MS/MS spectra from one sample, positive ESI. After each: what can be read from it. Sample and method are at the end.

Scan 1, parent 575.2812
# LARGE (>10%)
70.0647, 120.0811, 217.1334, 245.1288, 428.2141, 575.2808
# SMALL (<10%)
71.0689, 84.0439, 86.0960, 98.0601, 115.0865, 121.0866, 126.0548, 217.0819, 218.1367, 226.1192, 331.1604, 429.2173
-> Likely NC(=O)CCC(NC(=O)C1CCCN1C(=O)C1CCCN1C(=O)C(N)Cc1ccccc1)C(=O)NC(CO)C(=O)O or a close isomer (C27H38N6O8, [M+H]+). Class: Polypeptides. Confidence 0.72. Observed at 7.3 min.
Ranked candidates for C27H38N6O8 [M+H]+: NC(=O)CCC(NC(=O)C1CCCN1C(=O)C1CCCN1C(=O)C(N)Cc1ccccc1)C(=O)NC(CO)C(=O)O 0.72; none of these 0.28

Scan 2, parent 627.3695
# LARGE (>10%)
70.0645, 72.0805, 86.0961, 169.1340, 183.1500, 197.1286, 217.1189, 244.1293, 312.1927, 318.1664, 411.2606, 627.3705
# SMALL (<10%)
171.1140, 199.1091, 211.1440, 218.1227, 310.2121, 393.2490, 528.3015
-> Fragments: 197.1286 C10H17N2O2+, 86.0961 C5H12N+, 70.0645 C4H8N+. Tentatively CCC(C)C(NC(=O)C1CCCN1C(=O)C(N)C(C)C)C(=O)NC(C(=O)N1CCCC1C(=O)NC(C(=O)O)C(C)O)C(C)O or a related isomer (C29H50N6O9, [M+H]+). Class: Polypeptides. Confidence 0.52. Observed at 7.2 min.
Ranked candidates for C29H50N6O9 [M+H]+: CCC(C)C(NC(=O)C1CCCN1C(=O)C(N)C(C)C)C(=O)NC(C(=O)N1CCCC1C(=O)NC(C(=O)O)C(C)O)C(C)O 0.12; CC(C)CC(NC(=O)C1CCCN1C(=O)C(N)C(C)C)C(=O)NC(C(=O)N1CCCC1C(=O)NC(C(=O)O)C(C)O)C(C)O (in silico) 0.03; none of these 0.85

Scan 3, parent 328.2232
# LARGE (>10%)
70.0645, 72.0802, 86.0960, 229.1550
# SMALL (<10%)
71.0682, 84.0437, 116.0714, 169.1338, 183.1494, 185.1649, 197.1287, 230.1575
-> Tentatively Diprotin B, CC(C)CC(NC(=O)C1CCCN1C(=O)C(N)C(C)C)C(=O)O or a related isomer (C16H29N3O4, [M+H]+). Class: Carboxylic acids and derivatives. Confidence 0.52. Observed at 7.2 min.
Ranked candidates for C16H29N3O4 [M+H]+: Diprotin B, CC(C)CC(NC(=O)C1CCCN1C(=O)C(N)C(C)C)C(=O)O 0.30; CCC(C)C(NC(=O)C1CCCN1C(=O)C(N)C(C)C)C(=O)O 0.11; none of these 0.59

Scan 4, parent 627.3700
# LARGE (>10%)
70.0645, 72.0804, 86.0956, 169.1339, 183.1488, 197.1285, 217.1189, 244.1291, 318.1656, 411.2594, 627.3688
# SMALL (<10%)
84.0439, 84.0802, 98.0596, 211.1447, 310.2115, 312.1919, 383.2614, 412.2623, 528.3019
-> Tentatively CCC(C)C(NC(=O)C1CCCN1C(=O)C(N)C(C)C)C(=O)NC(C(=O)N1CCCC1C(=O)NC(C(=O)O)C(C)O)C(C)O or a related isomer (C29H50N6O9, [M+H]+). Class: Polypeptides. Confidence 0.52. Observed at 7.2 min.
Ranked candidates for C29H50N6O9 [M+H]+: CCC(C)C(NC(=O)C1CCCN1C(=O)C(N)C(C)C)C(=O)NC(C(=O)N1CCCC1C(=O)NC(C(=O)O)C(C)O)C(C)O 0.12; CC(C)CC(NC(=O)C1CCCN1C(=O)C(N)C(C)C)C(=O)NC(C(=O)N1CCCC1C(=O)NC(C(=O)O)C(C)O)C(C)O (in silico) 0.03; none of these 0.85

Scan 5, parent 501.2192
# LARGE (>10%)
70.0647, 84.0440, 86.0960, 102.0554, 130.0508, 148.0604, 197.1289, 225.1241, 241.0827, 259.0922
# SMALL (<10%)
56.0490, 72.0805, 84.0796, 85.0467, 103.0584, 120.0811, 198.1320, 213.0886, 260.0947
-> Likely formula C21H32N4O10 ([M+H]+, ion C21H33N4O10+). Confidence 0.87. Observed at 7.3 min.
Ranked candidates for C21H32N4O10 [M+H]+: CC(C)CC(NC(=O)C1CCC(=O)N1)C(=O)NC(CCC(=O)O)C(=O)NC(CCC(=O)O)C(=O)O (in silico) 0.13; CCC(C)C(NC(=O)C1CCC(=O)N1)C(=O)NC(CCC(=O)O)C(=O)NC(CCC(=O)O)C(=O)O (in silico) 0.05; none of these 0.82

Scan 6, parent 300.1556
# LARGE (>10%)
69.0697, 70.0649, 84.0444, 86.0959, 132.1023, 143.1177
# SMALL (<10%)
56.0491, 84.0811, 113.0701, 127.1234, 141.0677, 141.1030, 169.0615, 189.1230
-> Fragment formulas: 86.0959 C5H12N+, 84.0444 C4H6NO+. Likely formula C13H21N3O5 ([M+H]+, ion C13H22N3O5+). Confidence 0.75. Observed at 7.3 min.
Ranked candidates for C13H21N3O5 [M+H]+: CCC(C)C(NC(=O)CNC(=O)C1CCC(=O)N1)C(=O)O (in silico) 0.13; none of these 0.87

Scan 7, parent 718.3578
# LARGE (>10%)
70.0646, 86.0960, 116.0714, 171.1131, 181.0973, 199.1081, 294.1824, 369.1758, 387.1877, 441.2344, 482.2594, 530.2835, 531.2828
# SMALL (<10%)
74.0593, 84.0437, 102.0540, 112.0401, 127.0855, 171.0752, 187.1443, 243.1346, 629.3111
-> Tentative composition C30H52N7O13+. A better scan would help confirm this. Confidence 0.71. Observed at 7.3 min.

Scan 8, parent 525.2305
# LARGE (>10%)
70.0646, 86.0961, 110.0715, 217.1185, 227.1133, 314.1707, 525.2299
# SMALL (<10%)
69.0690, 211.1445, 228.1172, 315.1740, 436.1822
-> Peaks explained: 314.1707 C14H24N3O5+, 110.0715 C5H8N3+, 86.0961 C5H12N+, 70.0646 C4H8N+. Likely formula C22H32N6O9 ([M+H]+, ion C22H33N6O9+). Confidence 0.77. Observed at 7.2 min.

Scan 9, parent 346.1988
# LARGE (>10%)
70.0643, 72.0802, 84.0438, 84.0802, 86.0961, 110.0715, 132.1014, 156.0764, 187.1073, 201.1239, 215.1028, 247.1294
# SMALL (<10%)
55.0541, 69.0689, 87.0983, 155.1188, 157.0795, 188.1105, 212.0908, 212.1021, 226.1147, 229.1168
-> Likely formula C15H27N3O6 ([M+H]+, ion C15H28N3O6+). A better scan would help confirm this. Confidence 0.77. Observed at 7.3 min.

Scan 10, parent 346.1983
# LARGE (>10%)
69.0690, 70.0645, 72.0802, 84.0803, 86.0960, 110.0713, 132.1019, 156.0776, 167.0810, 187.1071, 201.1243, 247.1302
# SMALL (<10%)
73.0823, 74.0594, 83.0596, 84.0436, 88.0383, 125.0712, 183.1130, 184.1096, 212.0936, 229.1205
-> Likely formula C15H27N3O6 ([M+H]+, ion C15H28N3O6+). A better scan would help confirm this. Confidence 0.89. Observed at 7.2 min.

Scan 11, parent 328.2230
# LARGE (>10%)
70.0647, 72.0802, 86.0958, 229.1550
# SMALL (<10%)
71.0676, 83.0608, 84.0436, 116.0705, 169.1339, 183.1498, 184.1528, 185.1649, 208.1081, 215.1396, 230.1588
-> Tentatively Diprotin B, CC(C)CC(NC(=O)C1CCCN1C(=O)C(N)C(C)C)C(=O)O or a related isomer (C16H29N3O4, [M+H]+). Class: Carboxylic acids and derivatives. Confidence 0.52. Observed at 7.2 min.
Ranked candidates for C16H29N3O4 [M+H]+: Diprotin B, CC(C)CC(NC(=O)C1CCCN1C(=O)C(N)C(C)C)C(=O)O 0.30; CCC(C)C(NC(=O)C1CCCN1C(=O)C(N)C(C)C)C(=O)O 0.11; none of these 0.59

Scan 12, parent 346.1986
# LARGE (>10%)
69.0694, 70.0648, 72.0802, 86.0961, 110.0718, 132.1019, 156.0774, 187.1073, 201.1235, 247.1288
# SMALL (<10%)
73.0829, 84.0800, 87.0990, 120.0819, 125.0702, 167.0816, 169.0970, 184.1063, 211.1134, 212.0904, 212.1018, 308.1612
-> Likely formula C15H27N3O6 ([M+H]+, ion C15H28N3O6+). A better scan would help confirm this. Confidence 0.81. Observed at 7.2 min.

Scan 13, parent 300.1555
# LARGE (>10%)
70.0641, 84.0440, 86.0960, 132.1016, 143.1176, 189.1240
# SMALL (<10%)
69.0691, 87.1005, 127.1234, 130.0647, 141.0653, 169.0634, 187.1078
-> Likely formula C13H21N3O5 ([M+H]+, ion C13H22N3O5+). Confidence 0.75. Observed at 7.3 min.
Ranked candidates for C13H21N3O5 [M+H]+: CCC(C)C(NC(=O)CNC(=O)C1CCC(=O)N1)C(=O)O (in silico) 0.13; none of these 0.87

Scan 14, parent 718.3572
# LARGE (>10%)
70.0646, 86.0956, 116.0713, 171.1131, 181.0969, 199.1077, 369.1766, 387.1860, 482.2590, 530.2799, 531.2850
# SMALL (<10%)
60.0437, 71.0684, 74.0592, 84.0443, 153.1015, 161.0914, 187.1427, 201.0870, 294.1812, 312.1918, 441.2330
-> Tentative composition C30H52N7O13+. A better scan would help confirm this. Confidence 0.65. Observed at 7.3 min.

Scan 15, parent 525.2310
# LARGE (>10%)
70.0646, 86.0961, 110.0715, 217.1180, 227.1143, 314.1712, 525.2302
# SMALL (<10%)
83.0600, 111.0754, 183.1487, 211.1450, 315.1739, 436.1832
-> Assigned ions: 314.1712 C14H24N3O5+, 227.1143 C9H15N4O3+, 110.0715 C5H8N3+, 70.0646 C4H8N+. Likely formula C22H32N6O9 ([M+H]+, ion C22H33N6O9+). Confidence 0.77. Observed at 7.2 min.

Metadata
Organism: Pseudomonas aeruginosa
Mass spectrometer: timsTOF Pro
Sample: medium: LB medium; method: reversed-phase C18 LC-MS, ESI positive, timsTOF Pro; material: bacterial cell pellet; strain: isolate F1764; extract: methanol; time: grown to OD600 about 2
Study: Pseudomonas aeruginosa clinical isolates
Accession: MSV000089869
